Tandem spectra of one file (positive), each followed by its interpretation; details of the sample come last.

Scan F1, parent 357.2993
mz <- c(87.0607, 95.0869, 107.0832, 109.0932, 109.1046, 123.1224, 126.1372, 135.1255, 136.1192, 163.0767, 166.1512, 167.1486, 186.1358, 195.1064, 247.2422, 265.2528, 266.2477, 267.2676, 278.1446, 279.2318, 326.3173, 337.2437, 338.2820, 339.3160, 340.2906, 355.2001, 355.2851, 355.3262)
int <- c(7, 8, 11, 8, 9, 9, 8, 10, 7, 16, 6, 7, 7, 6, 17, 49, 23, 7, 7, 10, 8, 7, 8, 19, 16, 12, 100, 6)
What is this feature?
Ion formula probably C21H41O4+. tR 7.3 min.

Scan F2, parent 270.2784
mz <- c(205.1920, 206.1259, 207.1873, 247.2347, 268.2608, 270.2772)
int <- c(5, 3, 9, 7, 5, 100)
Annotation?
Ion formula probably C17H36NO+. tR 7.3 min.

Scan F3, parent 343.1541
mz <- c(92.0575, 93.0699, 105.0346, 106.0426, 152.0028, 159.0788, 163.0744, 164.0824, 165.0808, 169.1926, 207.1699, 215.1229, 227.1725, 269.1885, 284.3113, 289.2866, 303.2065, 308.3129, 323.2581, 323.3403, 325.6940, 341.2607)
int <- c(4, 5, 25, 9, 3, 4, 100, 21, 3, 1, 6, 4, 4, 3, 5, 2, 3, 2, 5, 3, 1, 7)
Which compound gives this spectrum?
[M+H]+ of C20H22O5; best candidate, uncertain: Di(propylene glycol) dibenzoate, CC(COCC(C)OC(=O)c1ccccc1)OC(=O)c1ccccc1. tR 7.4 min.
Chance of each structure for C20H22O5 [M+H]+: Di(propylene glycol) dibenzoate, CC(COCC(C)OC(=O)c1ccccc1)OC(=O)c1ccccc1 (0.59); 2-(2-benzoyloxypropoxy)propyl benzoate, CC(COC(=O)c1ccccc1)OCC(C)OC(=O)c1ccccc1 (0.11); 3-(3-benzoyloxypropoxy)propyl benzoate, O=C(OCCCOCCCOC(=O)c1ccccc1)c1ccccc1 (0.10); 2-(1-benzoyloxypropan-2-yloxy)propyl benzoate, CC(COC(=O)c1ccccc1)OC(C)COC(=O)c1ccccc1 (0.09); not listed (0.11)
Peak assignments: 163.0744 C10H11O2+; 159.0788 C11H11O+; 105.0346 C7H5O+; 93.0699 C7H9+

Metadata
Organism: Homo sapiens
Acquired on: maXis
Study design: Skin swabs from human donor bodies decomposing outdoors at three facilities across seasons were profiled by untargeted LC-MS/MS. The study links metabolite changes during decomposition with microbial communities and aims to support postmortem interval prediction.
Clinical group: deceased
Method: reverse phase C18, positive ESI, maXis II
Extract: 80% methanol
Treatment: decomposition of donor body outdoors
Material: skin swab
Title: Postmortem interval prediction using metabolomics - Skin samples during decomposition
